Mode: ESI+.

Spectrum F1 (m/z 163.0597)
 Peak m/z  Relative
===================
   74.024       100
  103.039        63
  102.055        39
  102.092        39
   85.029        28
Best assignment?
Ion formula C6H11O5+; adduct and structure open. Another ion of the same compound would help confirm this. Retention 587 s. Energy setting: 20.

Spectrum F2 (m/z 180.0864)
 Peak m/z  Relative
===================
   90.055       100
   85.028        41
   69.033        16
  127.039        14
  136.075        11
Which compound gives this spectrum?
Tentatively Glucosamine, NC1C(O)OC(CO)C(O)C1O or a related isomer (C6H13NO5, [M+H]+). Retention 590 s. Energy setting: 20.
Peaks:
  127.039: C6H7O3+ (loss of 2 H2O + NH3)
  90.055: C3H8NO2+ (loss of C3H6O3)
  85.028: C4H5O2+ (loss of C2H9NO3)
  69.033: C4H5O+ (loss of C2H9NO4)
Structure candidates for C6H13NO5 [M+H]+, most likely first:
  Glucosamine, NC1C(O)OC(CO)C(O)C1O (0.21)
  2-amino-6-(hydroxymethyl)oxane-3,4,5-triol, NC1OC(CO)C(O)C(O)C1O (0.10)
  2-amino-2,5-bis(hydroxymethyl)oxolane-3,4-diol, NC1(CO)OC(CO)C(O)C1O (0.07)
  3-amino-3-deoxy-glucopyranose, NC1C(O)C(O)OC(CO)C1O (0.06)
  4-deoxy-4-amino-beta-glucose, NC1C(CO)OC(O)C(O)C1O (0.05)
  other (0.51)

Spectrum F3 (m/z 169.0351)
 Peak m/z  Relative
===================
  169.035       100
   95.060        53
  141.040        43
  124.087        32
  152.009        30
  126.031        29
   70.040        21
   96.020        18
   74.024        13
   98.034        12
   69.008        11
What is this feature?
Ion formula C5H5N4O3+; adduct and structure open. Retention 593 s. Energy setting: 20.
Peaks:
  169.035: C5H5N4O3+ (precursor)
  141.040: C4H5N4O2+ (loss of CO)
  126.031: C4H4N3O2+ (loss of HNCO)
  98.034: C3H4N3O+ (loss of C2HNO2)
  96.020: C3H2N3O+ (loss of C2H3NO2)
  74.024: C2H4NO2+ (loss of C3HN3O)
  69.008: C2HN2O+ (loss of C3H4N2O2)

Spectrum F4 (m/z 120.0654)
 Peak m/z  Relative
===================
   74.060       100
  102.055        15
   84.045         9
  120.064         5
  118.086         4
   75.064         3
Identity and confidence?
[M+H]+ of C4H9NO3; best candidate, uncertain: threonine, CC(O)C(N)C(=O)O. Retention 595 s. Energy setting: 20.
Peaks:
  120.064: C4H10NO3+ (precursor)
  102.055: C4H8NO2+ (loss of H2O)
  84.045: C4H6NO+ (loss of 2 H2O)
  74.060: C3H8NO+ (loss of CH2O2)
Structure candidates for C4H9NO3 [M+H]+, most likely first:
  threonine, CC(O)C(N)C(=O)O (0.64)
  other (0.36)

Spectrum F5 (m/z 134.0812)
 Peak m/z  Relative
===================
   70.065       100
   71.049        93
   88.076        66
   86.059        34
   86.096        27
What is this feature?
Likely NC(CCCO)C(=O)O (C5H11NO3, [M+H]+). Retention 598 s. Energy setting: 20.
Peaks:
  88.076: C4H10NO+ (loss of CH2O2)
  86.059: C4H8NO+ (loss of CH4O2)
  71.049: C4H7O+ (loss of CH5NO2)
  70.065: C4H8N+ (loss of CH2O2 + H2O)
Structure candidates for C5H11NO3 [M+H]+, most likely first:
  NC(CCCO)C(=O)O (0.73)
  other (0.27)

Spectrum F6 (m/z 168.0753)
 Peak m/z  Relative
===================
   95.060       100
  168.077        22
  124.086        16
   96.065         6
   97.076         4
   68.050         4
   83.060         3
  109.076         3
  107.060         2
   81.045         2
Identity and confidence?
Likely Spinacine, O=C(O)C1Cc2[nH]cnc2CN1 (C7H9N3O2, [M+H]+). Retention 606 s. Energy setting: 20.
Peaks:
  168.077: C7H10N3O2+ (precursor)
  124.086: C6H10N3+ (loss of CO2)
  97.076: C5H9N2+ (loss of C2HNO2)
  95.060: C5H7N2+ (loss of C2H3NO2)
  68.050: C4H6N+ (loss of C3H4N2O2)
Structure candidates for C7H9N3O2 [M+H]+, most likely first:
  Spinacine, O=C(O)C1Cc2[nH]cnc2CN1 (0.85)
  other (0.15)

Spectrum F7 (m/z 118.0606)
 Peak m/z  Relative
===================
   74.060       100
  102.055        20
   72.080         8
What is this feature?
Ion formula probably C3H8N3O2+. The spectrum may be mixed. Retention 609 s. Energy setting: 20.

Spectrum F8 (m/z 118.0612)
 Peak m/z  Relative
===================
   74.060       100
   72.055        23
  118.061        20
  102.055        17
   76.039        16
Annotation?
Ion formula probably C3H8N3O2+. Retention 611 s. Energy setting: 20.

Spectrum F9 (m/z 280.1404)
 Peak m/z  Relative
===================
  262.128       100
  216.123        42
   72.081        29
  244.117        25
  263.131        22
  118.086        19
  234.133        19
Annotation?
C11H22NO7+; most likely C11H21NO7 as [M+H]+. No structure assigned. A better scan would help confirm this. Retention 612 s. Energy setting: 20.
Peaks:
  262.128: C11H20NO6+ (loss of H2O)
  244.117: C11H18NO5+ (loss of 2 H2O)
  234.133: C10H20NO5+ (loss of CH2O2)
  216.123: C10H18NO4+ (loss of CH2O2 + H2O)
  118.086: C5H12NO2+ (loss of C6H10O5)
  72.081: C4H10N+
Structure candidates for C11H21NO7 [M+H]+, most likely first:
  N-(1-Deoxy-1-fructosyl)valine, CC(C)C(NCC1(O)OC(CO)C(O)C1O)C(=O)O (0.14)
  CC(C)C(NCC(=O)C(O)C(O)C(O)CO)C(=O)O (0.07)
  N-(1-deoxy-fructopyranos-1-yl)-valine betaine, CC(C)C(NCC1(O)OCC(O)C(O)C1O)C(=O)O (0.06)
  other (0.73)

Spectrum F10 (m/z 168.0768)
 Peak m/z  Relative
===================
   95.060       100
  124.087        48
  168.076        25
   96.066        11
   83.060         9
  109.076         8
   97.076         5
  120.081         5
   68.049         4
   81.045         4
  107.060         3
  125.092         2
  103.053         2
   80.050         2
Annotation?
Likely Spinacine, O=C(O)C1Cc2[nH]cnc2CN1 (C7H9N3O2, [M+H]+). Retention 619 s. Energy setting: 20.
Peaks:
  168.076: C7H10N3O2+ (precursor)
  124.087: C6H10N3+ (loss of CO2)
  109.076: C6H9N2+ (loss of CHNO2)
  97.076: C5H9N2+ (loss of C2HNO2)
  95.060: C5H7N2+ (loss of C2H3NO2)
  83.060: C4H7N2+ (loss of C3H3NO2)
  81.045: C4H5N2+ (loss of C3H5NO2)
  68.049: C4H6N+ (loss of C3H4N2O2)
Structure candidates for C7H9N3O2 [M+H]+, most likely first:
  Spinacine, O=C(O)C1Cc2[nH]cnc2CN1 (0.83)
  other (0.17)

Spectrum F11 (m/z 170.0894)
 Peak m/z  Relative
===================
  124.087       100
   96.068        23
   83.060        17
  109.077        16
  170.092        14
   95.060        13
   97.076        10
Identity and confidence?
Likely 1-Methyl-L-histidine, Cn1cnc(CC(N)C(=O)O)c1 (C7H11N3O2, [M+H]+). Retention 646 s. Energy setting: 20.
Peaks:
  170.092: C7H12N3O2+ (precursor)
  124.087: C6H10N3+ (loss of CH2O2)
  109.077: C6H9N2+ (loss of CH3NO2)
  97.076: C5H9N2+ (loss of C2H3NO2)
  95.060: C5H7N2+ (loss of C2H5NO2)
  83.060: C4H7N2+ (loss of C3H5NO2)
Structure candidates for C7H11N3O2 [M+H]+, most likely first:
  1-Methyl-L-histidine, Cn1cnc(CC(N)C(=O)O)c1 (0.73)
  3-methylhistidine, Cn1cncc1CC(N)C(=O)O (0.04)
  2-amino-3-(2-methyl-1H-imidazol-5-yl)propanoic acid, Cc1ncc(CC(N)C(=O)O)[nH]1 (0.03)
  other (0.20)

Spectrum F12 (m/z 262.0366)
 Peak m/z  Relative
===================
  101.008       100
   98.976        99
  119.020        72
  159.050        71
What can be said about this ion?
Ion formula probably C9H12NO6S+. Class: Carboxylic acids and derivatives. A better scan would help confirm this. The spectrum may be mixed. Retention 663 s. Energy setting: 20.
Peaks:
  98.976: H3O4S+ (loss of C9H9NO2)

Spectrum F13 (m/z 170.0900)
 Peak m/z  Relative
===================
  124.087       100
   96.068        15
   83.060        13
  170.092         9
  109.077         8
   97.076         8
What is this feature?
Likely 1-Methyl-L-histidine, Cn1cnc(CC(N)C(=O)O)c1 (C7H11N3O2, [M+H]+). Class: Carboxylic acids and derivatives. Retention 674 s. Energy setting: 20.
Peaks:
  170.092: C7H12N3O2+ (precursor)
  124.087: C6H10N3+ (loss of CH2O2)
  109.077: C6H9N2+ (loss of CH3NO2)
  97.076: C5H9N2+ (loss of C2H3NO2)
  83.060: C4H7N2+ (loss of C3H5NO2)
Structure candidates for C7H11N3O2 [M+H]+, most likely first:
  1-Methyl-L-histidine, Cn1cnc(CC(N)C(=O)O)c1 (0.73)
  3-methylhistidine, Cn1cncc1CC(N)C(=O)O (0.04)
  2-amino-3-(2-methyl-1H-imidazol-5-yl)propanoic acid, Cc1ncc(CC(N)C(=O)O)[nH]1 (0.03)
  other (0.20)

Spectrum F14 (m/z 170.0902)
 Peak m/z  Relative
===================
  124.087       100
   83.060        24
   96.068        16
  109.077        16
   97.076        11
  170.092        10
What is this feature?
Likely 1-Methyl-L-histidine, Cn1cnc(CC(N)C(=O)O)c1 (C7H11N3O2, [M+H]+). Retention 677 s. Energy setting: 20.
Peaks:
  170.092: C7H12N3O2+ (precursor)
  124.087: C6H10N3+ (loss of CH2O2)
  109.077: C6H9N2+ (loss of CH3NO2)
  97.076: C5H9N2+ (loss of C2H3NO2)
  83.060: C4H7N2+ (loss of C3H5NO2)
Structure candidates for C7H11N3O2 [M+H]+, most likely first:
  1-Methyl-L-histidine, Cn1cnc(CC(N)C(=O)O)c1 (0.73)
  3-methylhistidine, Cn1cncc1CC(N)C(=O)O (0.04)
  2-amino-3-(2-methyl-1H-imidazol-5-yl)propanoic acid, Cc1ncc(CC(N)C(=O)O)[nH]1 (0.03)
  other (0.20)

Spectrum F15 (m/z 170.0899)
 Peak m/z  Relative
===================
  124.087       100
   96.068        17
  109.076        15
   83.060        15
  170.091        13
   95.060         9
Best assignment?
Likely 1-Methyl-L-histidine, Cn1cnc(CC(N)C(=O)O)c1 (C7H11N3O2, [M+H]+). Class: Carboxylic acids and derivatives. Retention 703 s. Energy setting: 20.
Peaks:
  170.091: C7H12N3O2+ (precursor)
  124.087: C6H10N3+ (loss of CH2O2)
  109.076: C6H9N2+ (loss of CH3NO2)
  95.060: C5H7N2+ (loss of C2H5NO2)
  83.060: C4H7N2+ (loss of C3H5NO2)
Structure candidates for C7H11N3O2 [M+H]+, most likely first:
  1-Methyl-L-histidine, Cn1cnc(CC(N)C(=O)O)c1 (0.73)
  3-methylhistidine, Cn1cncc1CC(N)C(=O)O (0.04)
  2-amino-3-(2-methyl-1H-imidazol-5-yl)propanoic acid, Cc1ncc(CC(N)C(=O)O)[nH]1 (0.03)
  other (0.20)

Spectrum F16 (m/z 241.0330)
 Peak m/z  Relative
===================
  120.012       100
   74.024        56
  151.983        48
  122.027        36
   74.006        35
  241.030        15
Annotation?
Likely Cystine, NC(CSSCC(N)C(=O)O)C(=O)O (C6H12N2O4S2, [M+H]+). A better scan would help confirm this. Retention 720 s. Energy setting: 20.
Peaks:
  241.030: C6H13N2O4S2+ (precursor)
  151.983: C3H6NO2S2+ (loss of C3H7NO2)
  122.027: C3H8NO2S+ (loss of C3H5NO2S)
  120.012: C3H6NO2S+ (loss of C3H7NO2S)
  74.024: C2H4NO2+ (loss of C4H9NO2S2)
  74.006: C2H4NS+ (loss of C4H9NO4S)
Structure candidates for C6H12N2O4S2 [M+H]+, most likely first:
  Cystine, NC(CSSCC(N)C(=O)O)C(=O)O (0.83)
  other (0.17)

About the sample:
Sample origin: Homo sapiens
MS platform: Bruker Impact II QqTOF
Material: serum
Clinical group: compensated NAFLD-related cirrhosis
Method: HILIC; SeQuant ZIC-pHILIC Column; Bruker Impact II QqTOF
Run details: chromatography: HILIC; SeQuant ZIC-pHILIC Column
Project: Cirrhosis-related metabolomics study
